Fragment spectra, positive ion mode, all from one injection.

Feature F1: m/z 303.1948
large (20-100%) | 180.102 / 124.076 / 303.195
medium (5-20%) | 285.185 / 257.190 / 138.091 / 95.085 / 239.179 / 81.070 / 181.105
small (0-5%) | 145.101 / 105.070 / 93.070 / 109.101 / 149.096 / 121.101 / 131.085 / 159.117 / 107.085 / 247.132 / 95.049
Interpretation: Ion formula C19H27O3+; adduct and structure open. A better scan would help confirm this. Much of the strong signal is not assigned to this ion. Retention 3.9 min.

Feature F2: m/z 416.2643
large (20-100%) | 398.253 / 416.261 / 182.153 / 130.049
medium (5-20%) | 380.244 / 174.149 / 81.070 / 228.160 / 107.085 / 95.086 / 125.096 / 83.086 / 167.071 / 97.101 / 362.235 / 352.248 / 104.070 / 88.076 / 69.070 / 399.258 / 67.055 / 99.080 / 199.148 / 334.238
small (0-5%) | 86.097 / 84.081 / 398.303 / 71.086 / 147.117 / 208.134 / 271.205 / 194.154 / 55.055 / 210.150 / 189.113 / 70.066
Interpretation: Tentative composition C21H38NO7+. Retention 3.9 min.
Annotated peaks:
  67.055: C5H7+
  69.070: C5H9+
  71.086: C5H11+
  81.070: C6H9+
  83.086: C6H11+
  84.081: C5H10N+
  86.097: C5H12N+
  88.076: C4H10NO+
  95.086: C7H11+
  97.101: C7H13+
  99.080: C6H11O+
  104.070: C4H10NO2+
  107.085: C8H11+
  125.096: C8H13O+
  130.049: C5H8NO3+
  147.117: C11H15+
  167.071: C9H11O3+
  174.149: C9H20NO2+
  182.153: C11H20NO+
  194.154: C12H20NO+
  199.148: C15H19+
  228.160: C12H22NO3+ (loss of C9H16O4)
  271.205: C19H27O+ (loss of C2H11NO6)
  334.238: C20H32NO3+ (loss of CH6O4)
  352.248: C20H34NO4+ (loss of CH2O2 + H2O)
  380.244: C21H34NO5+ (loss of 2 H2O)
  398.253: C21H36NO6+ (loss of H2O)
  416.261: C21H38NO7+ (precursor)

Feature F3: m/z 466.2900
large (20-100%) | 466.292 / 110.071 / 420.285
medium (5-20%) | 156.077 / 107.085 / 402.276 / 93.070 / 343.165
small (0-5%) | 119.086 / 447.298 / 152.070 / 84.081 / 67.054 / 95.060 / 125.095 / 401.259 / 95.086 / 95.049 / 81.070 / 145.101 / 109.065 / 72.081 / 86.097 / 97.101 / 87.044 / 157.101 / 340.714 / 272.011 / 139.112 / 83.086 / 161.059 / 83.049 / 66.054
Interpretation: Tentative composition C24H40N3O6+. Retention 3.9 min.
Annotated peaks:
  67.054: C5H7+
  72.081: C4H10N+
  81.070: C6H9+
  83.049: C5H7O+
  83.086: C6H11+
  84.081: C5H10N+
  86.097: C5H12N+
  87.044: C4H7O2+
  93.070: C7H9+
  95.049: C6H7O+
  95.060: C5H7N2+
  95.086: C7H11+
  97.101: C7H13+
  107.085: C8H11+
  109.065: C7H9O+
  110.071: C5H8N3+
  119.086: C9H11+
  125.095: C8H13O+
  139.112: C9H15O+
  145.101: C11H13+
  152.070: C8H10NO2+
  156.077: C6H10N3O2+
  157.101: C12H13+
  161.059: C10H9O2+
  402.276: C23H36N3O3+ (loss of CH2O2 + H2O)
  420.285: C23H38N3O4+ (loss of CH2O2)
  466.292: C24H40N3O6+ (precursor)

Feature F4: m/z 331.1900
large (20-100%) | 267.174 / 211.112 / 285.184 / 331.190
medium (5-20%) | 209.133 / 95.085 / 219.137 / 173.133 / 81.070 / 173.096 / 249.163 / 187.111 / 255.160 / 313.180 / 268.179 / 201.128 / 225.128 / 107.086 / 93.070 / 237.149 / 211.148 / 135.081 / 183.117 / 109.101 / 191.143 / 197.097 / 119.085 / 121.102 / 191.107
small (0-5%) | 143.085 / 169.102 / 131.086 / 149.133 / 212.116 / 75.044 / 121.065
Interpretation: [M+H]+ of C20H26O4; a weak lead is 15-Hydroxy-7-oxodehydroabietic acid, CC(C)(O)c1ccc2c(c1)C(=O)CC1C(C)(C(=O)O)CCCC21C or something close to it. Class: Prenol lipids. Retention 3.8 min.
Structure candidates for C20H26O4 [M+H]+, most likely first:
  15-Hydroxy-7-oxodehydroabietic acid, CC(C)(O)c1ccc2c(c1)C(=O)CC1C(C)(C(=O)O)CCCC21C, p=24%
  C=C(CO)c1ccc2c(c1)C(O)CC1C(C)(C(=O)O)CCCC21C, p=12%
  not listed, p=64%
Annotated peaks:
  81.070: C6H9+
  93.070: C7H9+
  95.085: C7H11+
  107.086: C8H11+
  109.101: C8H13+
  119.085: C9H11+
  121.102: C9H13+
  135.081: C9H11O+ (loss of C11H16O3)
  143.085: C11H11+ (loss of C9H16O4)
  173.096: C12H13O+ (loss of C8H14O3)
  173.133: C13H17+ (loss of C7H10O4)
  183.117: C14H15+ (loss of C6H12O4)
  187.111: C13H15O+ (loss of C7H12O3)
  191.107: C12H15O2+ (loss of C8H12O2)
  191.143: C13H19O+ (loss of C7H8O3)
  201.128: C14H17O+ (loss of C6H10O3)
  209.133: C16H17+ (loss of C4H10O4)
  211.112: C15H15O+ (loss of C5H12O3)
  211.148: C16H19+ (loss of C4H8O4)
  219.137: C14H19O2+ (loss of C6H8O2)
  225.128: C16H17O+ (loss of C4H10O3)
  237.149: C14H21O3+ (loss of C6H6O)
  249.163: C19H21+ (loss of CH6O4)
  255.160: C14H23O4+ (loss of C6H4)
  267.174: C19H23O+ (loss of CH2O2 + H2O)
  285.184: C19H25O2+ (loss of CH2O2)
  313.180: C20H25O3+ (loss of H2O)
  331.190: C20H27O4+ (precursor)

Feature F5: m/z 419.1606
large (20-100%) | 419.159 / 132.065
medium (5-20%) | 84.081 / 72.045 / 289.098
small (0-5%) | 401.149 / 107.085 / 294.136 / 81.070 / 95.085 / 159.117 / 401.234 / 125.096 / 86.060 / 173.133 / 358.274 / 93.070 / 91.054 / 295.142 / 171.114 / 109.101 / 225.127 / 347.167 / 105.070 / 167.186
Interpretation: Ion C19H28N2NaO5S+, likely [M+Na]+ of C19H28N2O5S; structure open. A better scan would help confirm this. Retention 3.9 min.
Structure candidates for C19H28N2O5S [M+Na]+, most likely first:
  CC(C)(CO)C(O)C(=O)NCCC(=O)NCCSC(=O)Cc1ccccc1 (in silico), p=17%
  not listed, p=83%
Annotated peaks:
  72.045: C3H6NO+
  81.070: C6H9+
  84.081: C5H10N+
  86.060: C4H8NO+
  91.054: C7H7+
  93.070: C7H9+
  95.085: C7H11+
  105.070: C8H9+
  107.085: C8H11+
  109.101: C8H13+
  125.096: C8H13O+
  132.065: C5H10NO3+
  159.117: C12H15+
  173.133: C13H17+
  289.098: C13H18N2NaO2S+ (loss of C6H10O3)
  295.142: C16H20N2NaO2+ (loss of C3H8O3S)
  401.149: C19H26N2NaO4S+ (loss of H2O)
  419.159: C19H28N2NaO5S+ (precursor)

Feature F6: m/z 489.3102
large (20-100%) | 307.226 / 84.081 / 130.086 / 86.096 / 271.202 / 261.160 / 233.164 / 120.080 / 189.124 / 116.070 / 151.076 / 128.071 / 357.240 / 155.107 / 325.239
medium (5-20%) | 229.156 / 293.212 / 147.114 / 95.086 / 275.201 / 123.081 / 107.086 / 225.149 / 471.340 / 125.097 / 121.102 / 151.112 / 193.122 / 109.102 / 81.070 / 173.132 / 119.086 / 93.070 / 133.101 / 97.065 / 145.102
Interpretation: Low-mass fragments fit 173.132 C13H17+, 151.112 C10H15O+, 145.102 C11H13+, 133.101 C10H13+, 130.086 C6H12NO2+, 128.071 C6H10NO2+, 123.081 C8H11O+, 120.080 C8H10N+, 119.086 C9H11+, 116.070 C5H10NO2+, 109.102 C8H13+, 107.086 C8H11+, 97.065 C6H9O+, 95.086 C7H11+, 93.070 C7H9+, 86.096 C5H12N+, 84.081 C5H10N+, 81.070 C6H9+. Possible markers: 120.080 (phenylalanine immonium), 86.096 (leucine or isoleucine immonium), 84.081 (lysine or pipecolate immonium). Candidate ion formulas, none certain: C23H45N4O5S+ (88% of fragment height). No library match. Retention 3.9 min.

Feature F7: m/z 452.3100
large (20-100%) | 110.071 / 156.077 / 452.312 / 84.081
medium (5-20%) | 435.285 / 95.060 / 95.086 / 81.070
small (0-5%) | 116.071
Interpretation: Candidate ion formulas, none certain: C24H42N3O5+ (93% of fragment height). If right, neutral C24H41N3O5, [M+H]+. Assuming C24H42N3O5+: main product ions: 435.285 C24H39N2O5+, 156.077 C6H10N3O2+, 110.071 C5H8N3+, 95.086 C7H11+, 95.060 C5H7N2+, 84.081 C5H10N+, 81.070 C6H9+. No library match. Retention 3.8 min.

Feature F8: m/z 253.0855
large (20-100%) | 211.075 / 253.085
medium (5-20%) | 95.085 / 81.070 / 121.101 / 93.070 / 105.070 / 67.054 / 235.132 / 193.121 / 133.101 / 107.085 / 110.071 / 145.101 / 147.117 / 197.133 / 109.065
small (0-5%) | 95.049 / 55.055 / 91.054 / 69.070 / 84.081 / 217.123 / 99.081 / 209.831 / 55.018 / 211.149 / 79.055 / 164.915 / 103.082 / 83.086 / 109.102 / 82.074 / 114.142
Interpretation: Tentative composition C16H13O3+. A better scan would help confirm this. Retention 3.9 min.
Structure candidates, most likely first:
  (9-oxo-10H-anthracen-2-yl) acetate, CC(=O)Oc1ccc2c(c1)C(=O)c1ccccc1C2 as [M+H]+, p=8%
  (4-acetyloxy-3-phenylphenyl) acetate, CC(=O)Oc1ccc(OC(C)=O)c(-c2ccccc2)c1 as [M+H-H2O]+, p=3%
  not listed, p=89%
Annotated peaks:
  55.018: C3H3O+ (loss of C13H10O2)
  55.055: C4H7+ (loss of C12H6O3)
  67.054: C5H7+ (loss of C11H6O3)
  79.055: C6H7+ (loss of C10H6O3)
  91.054: C7H7+ (loss of C9H6O3)
  95.049: C6H7O+ (loss of C10H6O2)
  105.070: C8H9+ (loss of C8H4O3)
  211.075: C14H11O2+ (loss of C2H2O)
  253.085: C16H13O3+ (precursor)

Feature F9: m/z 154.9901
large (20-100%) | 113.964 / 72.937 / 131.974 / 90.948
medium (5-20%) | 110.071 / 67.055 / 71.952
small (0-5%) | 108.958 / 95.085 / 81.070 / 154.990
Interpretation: Reads as inorganic or metal-containing ion. Retention 3.8 min.

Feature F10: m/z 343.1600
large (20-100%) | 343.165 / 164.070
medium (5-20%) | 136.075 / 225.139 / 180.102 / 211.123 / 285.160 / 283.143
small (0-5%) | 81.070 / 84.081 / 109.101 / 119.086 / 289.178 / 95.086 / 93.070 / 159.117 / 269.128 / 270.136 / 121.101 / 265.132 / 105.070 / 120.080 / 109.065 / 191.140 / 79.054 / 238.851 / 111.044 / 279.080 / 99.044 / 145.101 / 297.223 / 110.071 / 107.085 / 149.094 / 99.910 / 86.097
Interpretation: Low-mass fragments fit 136.075 C8H10NO+, 119.086 C9H11+, 109.101 C8H13+, 95.086 C7H11+, 93.070 C7H9+, 84.081 C5H10N+, 81.070 C6H9+. Possible markers: 136.075 (tyrosine immonium). Formula: undetermined. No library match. Retention 3.9 min.

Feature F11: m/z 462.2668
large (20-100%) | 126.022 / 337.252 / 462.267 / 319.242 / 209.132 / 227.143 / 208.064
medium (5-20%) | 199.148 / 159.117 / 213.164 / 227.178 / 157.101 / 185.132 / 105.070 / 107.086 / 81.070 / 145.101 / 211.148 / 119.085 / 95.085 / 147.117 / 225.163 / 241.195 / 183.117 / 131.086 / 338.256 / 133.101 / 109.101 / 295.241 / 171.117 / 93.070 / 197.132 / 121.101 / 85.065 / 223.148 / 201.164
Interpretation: Tentative composition C26H40NO4S+. Retention 3.8 min.
Annotated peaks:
  81.070: C6H9+
  85.065: C5H9O+
  93.070: C7H9+
  95.085: C7H11+
  105.070: C8H9+
  107.086: C8H11+
  109.101: C8H13+
  119.085: C9H11+
  121.101: C9H13+
  126.022: C2H8NO3S+
  131.086: C10H11+
  133.101: C10H13+
  145.101: C11H13+
  147.117: C11H15+
  157.101: C12H13+
  159.117: C12H15+
  171.117: C13H15+
  183.117: C14H15+
  185.132: C14H17+
  197.132: C15H17+
  199.148: C15H19+
  201.164: C15H21+
  208.064: C7H14NO4S+
  209.132: C16H17+
  211.148: C16H19+
  213.164: C16H21+
  223.148: C17H19+
  225.163: C17H21+
  227.143: C16H19O+
  241.195: C18H25+
  295.241: C22H31+ (loss of C4H9NO4S)
  319.242: C24H31+ (loss of C2H9NO4S)
  337.252: C24H33O+ (loss of C2H7NO3S)
  462.267: C26H40NO4S+ (precursor)

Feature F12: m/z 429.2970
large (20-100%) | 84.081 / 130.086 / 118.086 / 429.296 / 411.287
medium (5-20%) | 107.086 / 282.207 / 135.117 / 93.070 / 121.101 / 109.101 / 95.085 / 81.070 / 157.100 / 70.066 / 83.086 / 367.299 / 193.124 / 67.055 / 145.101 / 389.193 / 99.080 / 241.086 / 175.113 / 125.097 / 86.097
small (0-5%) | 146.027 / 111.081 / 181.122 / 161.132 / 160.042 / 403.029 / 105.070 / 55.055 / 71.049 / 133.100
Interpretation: Precursor loses H2O to 411.287. Low-mass fragments fit 145.101 C11H13+, 135.117 C10H15+, 130.086 C6H12NO2+, 125.097 C8H13O+, 121.101 C9H13+, 118.086 C5H12NO2+, 109.101 C8H13+, 107.086 C8H11+, 99.080 C6H11O+, 95.085 C7H11+, 93.070 C7H9+, 86.097 C5H12N+, 84.081 C5H10N+, 83.086 C6H11+, 81.070 C6H9+, 70.066 C4H8N+, 67.055 C5H7+. Possible markers: 84.081 (lysine or pipecolate immonium). Candidate ion formulas, none certain: C22H41N2O6+ (80% of fragment height). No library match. Retention 3.9 min.

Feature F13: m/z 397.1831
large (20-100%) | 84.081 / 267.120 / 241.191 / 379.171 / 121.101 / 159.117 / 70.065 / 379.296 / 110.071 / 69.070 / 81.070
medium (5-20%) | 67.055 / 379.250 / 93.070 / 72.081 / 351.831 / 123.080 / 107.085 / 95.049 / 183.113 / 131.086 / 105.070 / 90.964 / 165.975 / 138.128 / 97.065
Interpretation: Low-mass fragments fit 159.117 C12H15+, 138.128 C9H16N+, 131.086 C10H11+, 121.101 C9H13+, 110.071 C5H8N3+, 107.085 C8H11+, 105.070 C8H9+, 97.065 C6H9O+, 93.070 C7H9+, 84.081 C5H10N+, 81.070 C6H9+, 72.081 C4H10N+, 70.065 C4H8N+, 69.070 C5H9+, 67.055 C5H7+. Possible markers: 110.071 (histidine immonium), 84.081 (lysine or pipecolate immonium), 70.065 (proline immonium). Candidate ion formulas, none certain: C16H25N6O6+ (87% of fragment height). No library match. Retention 3.8 min.

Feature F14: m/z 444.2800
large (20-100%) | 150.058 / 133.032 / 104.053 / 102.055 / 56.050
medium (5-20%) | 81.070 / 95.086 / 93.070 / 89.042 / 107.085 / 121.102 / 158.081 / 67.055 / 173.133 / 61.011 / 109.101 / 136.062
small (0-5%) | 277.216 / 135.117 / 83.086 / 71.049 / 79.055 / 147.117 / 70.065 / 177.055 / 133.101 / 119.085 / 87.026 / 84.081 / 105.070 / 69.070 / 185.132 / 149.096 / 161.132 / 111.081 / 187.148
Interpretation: Low-mass fragments fit 173.133 C13H17+, 158.081 C7H12NO3+, 136.062 C5H6N5+, 121.102 C9H13+, 109.101 C8H13+, 107.085 C8H11+, 102.055 C4H8NO2+, 95.086 C7H11+, 93.070 C7H9+, 81.070 C6H9+, 67.055 C5H7+, 56.050 C3H6N+. Formula: undetermined. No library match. Retention 3.8 min.

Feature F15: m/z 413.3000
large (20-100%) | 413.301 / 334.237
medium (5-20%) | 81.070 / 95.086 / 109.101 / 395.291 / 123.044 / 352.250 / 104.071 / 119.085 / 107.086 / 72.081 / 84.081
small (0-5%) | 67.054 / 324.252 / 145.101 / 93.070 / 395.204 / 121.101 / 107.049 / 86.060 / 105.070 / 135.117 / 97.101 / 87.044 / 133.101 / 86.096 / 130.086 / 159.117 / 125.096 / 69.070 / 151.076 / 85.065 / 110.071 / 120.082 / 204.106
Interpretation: Tentative composition C22H41N2O5+. A better scan would help confirm this. Retention 3.9 min.
Annotated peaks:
  67.054: C5H7+
  69.070: C5H9+
  72.081: C4H10N+
  81.070: C6H9+
  84.081: C5H10N+
  85.065: C5H9O+
  86.060: C4H8NO+
  86.096: C5H12N+
  87.044: C4H7O2+
  93.070: C7H9+
  95.086: C7H11+
  97.101: C7H13+
  104.071: C4H10NO2+
  105.070: C8H9+
  107.049: C7H7O+
  107.086: C8H11+
  109.101: C8H13+
  119.085: C9H11+
  120.082: C8H10N+
  121.101: C9H13+
  123.044: C7H7O2+
  125.096: C8H13O+
  130.086: C6H12NO2+
  133.101: C10H13+
  135.117: C10H15+
  145.101: C11H13+
  151.076: C9H11O2+
  159.117: C12H15+
  324.252: C19H34NO3+ (loss of C3H7NO2)
  334.237: C20H32NO3+ (loss of C2H9NO2)
  395.291: C22H39N2O4+ (loss of H2O)
  413.301: C22H41N2O5+ (precursor)

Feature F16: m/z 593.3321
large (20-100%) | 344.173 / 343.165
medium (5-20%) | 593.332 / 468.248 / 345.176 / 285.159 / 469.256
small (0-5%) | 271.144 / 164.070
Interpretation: Ion C33H45N4O6+, likely [M+H]+ of C33H44N4O6; structure open. Class: Tetrapyrroles and derivatives. Retention 3.9 min.
Structure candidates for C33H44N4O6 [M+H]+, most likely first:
  CCC1=C(C)C(Cc2[nH]c(C=C3N=C(CC4NC(=O)C(C)C4CC)C(C)=C3CCC(=O)O)c(CCC(=O)O)c2C)NC1=O (in silico), p=16%
  not listed, p=84%
Annotated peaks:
  285.159: C17H21N2O2+
  343.165: C19H23N2O4+
  344.173: C19H24N2O4+•
  468.248: C26H34N3O5+ (loss of C7H11NO)
  593.332: C33H45N4O6+ (precursor)

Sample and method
Sample origin: Mus musculus
Mass spectrometer: Q Exactive
Sleep: ad libitum
Extract: methanol-water (1:1)
Material: stool
Method: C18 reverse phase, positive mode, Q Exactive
Strain: C57BL/6N
Time: post stress
Treatment: BBS (control)
Latitude and longitude as deposited: 42.06 N, 87.67 W
Dataset: ONR Primary - Stool
Repository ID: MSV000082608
